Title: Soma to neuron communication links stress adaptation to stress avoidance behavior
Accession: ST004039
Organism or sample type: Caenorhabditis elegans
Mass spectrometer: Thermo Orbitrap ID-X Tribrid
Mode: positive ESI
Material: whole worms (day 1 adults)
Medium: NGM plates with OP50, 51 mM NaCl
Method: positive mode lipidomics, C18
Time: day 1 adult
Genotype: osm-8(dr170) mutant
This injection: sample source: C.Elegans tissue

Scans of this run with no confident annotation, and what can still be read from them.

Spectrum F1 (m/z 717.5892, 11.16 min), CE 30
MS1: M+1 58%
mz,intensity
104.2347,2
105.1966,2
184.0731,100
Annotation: A weak lead: SM 35:1;O2, C40H81N2O6P, [M+H]+. A better scan would help confirm this. (p = 0.66).
Annotated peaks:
  184.0731 C5H15NO4P+

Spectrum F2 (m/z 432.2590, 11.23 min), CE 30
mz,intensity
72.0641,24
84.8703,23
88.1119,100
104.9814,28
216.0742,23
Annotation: Fragments with one fitting formula: 88.1119 C5H14N+. The spectrum may be mixed.

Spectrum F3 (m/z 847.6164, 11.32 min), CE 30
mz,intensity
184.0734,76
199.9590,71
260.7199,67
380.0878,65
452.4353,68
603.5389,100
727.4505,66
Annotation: Ion formula probably C45H88N2O10P+.

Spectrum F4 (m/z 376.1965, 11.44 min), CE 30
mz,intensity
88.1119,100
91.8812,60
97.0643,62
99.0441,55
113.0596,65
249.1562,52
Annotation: Ion formula probably C17H30NO8+. (p = 0.57) The spectrum may be mixed.
Annotated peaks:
  88.1119 C5H14N+
  97.0643 C6H9O+
  99.0441 C5H7O2+
  113.0596 C6H9O2+

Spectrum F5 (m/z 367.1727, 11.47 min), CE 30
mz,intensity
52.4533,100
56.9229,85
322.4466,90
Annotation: Composition C17H28NaO7+; not identified further. Another ion of the same compound would help confirm this. Much of the strong signal is not assigned to this ion. The spectrum may be mixed.

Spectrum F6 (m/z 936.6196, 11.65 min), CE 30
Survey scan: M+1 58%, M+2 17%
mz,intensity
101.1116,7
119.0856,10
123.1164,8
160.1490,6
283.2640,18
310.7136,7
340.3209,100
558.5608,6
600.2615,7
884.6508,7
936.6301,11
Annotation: Fragments with one fitting formula: 123.1164 C9H15+, 119.0856 C9H11+.

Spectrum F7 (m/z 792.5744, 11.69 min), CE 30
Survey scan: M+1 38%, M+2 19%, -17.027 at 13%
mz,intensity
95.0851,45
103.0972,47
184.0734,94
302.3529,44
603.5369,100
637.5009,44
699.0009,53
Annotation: Ion formula probably C42H83NO10P+.

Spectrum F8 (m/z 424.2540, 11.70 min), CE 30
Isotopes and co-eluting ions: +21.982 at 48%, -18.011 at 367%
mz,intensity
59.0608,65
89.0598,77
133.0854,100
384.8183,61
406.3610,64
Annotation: Ion formula probably C19H38NO9+. Another ion of the same compound would help confirm this. Much of the strong signal is not assigned to this ion.

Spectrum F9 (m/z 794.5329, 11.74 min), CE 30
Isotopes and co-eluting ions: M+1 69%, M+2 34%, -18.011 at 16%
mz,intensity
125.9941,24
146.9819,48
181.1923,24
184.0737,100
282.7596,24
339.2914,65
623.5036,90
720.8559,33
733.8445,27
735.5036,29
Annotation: Ion formula probably C44H77NO9P+. A better scan would help confirm this. (p = 0.70).
Annotated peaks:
  125.9941 CH5NO4P+
  184.0737 C5H15NO4P+
  339.2914 C24H37N+•
  623.5036 C41H67O4+

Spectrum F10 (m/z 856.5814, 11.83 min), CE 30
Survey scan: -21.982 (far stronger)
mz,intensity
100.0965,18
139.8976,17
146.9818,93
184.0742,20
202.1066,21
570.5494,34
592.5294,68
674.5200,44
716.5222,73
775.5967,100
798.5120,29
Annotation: A weak lead: PC 40:6, C48H84NO8P, [M+Na]+. A better scan would help confirm this. (p = 0.57).
Annotated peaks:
  146.9818 C2H5NaO4P+
  202.1066 C9H16NO4+
  592.5294 C37H70NO4+
  775.5967 C47H84O6P+ loss of CNNaO2

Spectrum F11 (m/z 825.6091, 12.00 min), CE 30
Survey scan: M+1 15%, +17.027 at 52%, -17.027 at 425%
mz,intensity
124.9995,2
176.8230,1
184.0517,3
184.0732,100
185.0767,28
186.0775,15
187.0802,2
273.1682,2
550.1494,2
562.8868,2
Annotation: Ion formula probably C44H87N2NaO8P+. Another ion of the same compound would help confirm this. (p = 0.89)

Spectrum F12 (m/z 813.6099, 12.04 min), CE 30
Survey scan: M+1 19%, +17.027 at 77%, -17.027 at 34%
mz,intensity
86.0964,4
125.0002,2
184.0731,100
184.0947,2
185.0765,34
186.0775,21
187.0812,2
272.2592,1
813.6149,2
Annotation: Ion formula probably C45H86N2O8P+.
Annotated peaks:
  86.0964 C5H12N+
  184.0731 C5H15NO4P+
  813.6149 C45H86N2O8P+ precursor

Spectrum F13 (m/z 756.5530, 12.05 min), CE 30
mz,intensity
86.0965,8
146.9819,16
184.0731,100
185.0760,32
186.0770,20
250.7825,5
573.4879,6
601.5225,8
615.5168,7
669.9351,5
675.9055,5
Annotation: Likely the lipid PC 34:3 (C42H78NO8P, [M+H]+). A better scan would help confirm this. (p = 0.81) The spectrum may be mixed.
Annotated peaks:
  86.0965 C5H12N+
  184.0731 C5H15NO4P+
  573.4879 C37H65O4+

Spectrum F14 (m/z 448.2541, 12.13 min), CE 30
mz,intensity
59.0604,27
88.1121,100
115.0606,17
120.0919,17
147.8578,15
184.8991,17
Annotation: Fragments with one fitting formula: 88.1121 C5H14N+, 59.0604 C2H7N2+. The spectrum may be mixed.

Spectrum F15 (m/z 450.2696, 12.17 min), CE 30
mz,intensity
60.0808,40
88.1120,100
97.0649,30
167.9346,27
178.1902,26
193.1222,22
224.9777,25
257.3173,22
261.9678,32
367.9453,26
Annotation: Fragments with one fitting formula: 97.0649 C6H9O+, 88.1120 C5H14N+, 60.0808 C3H10N+. The spectrum may be mixed.
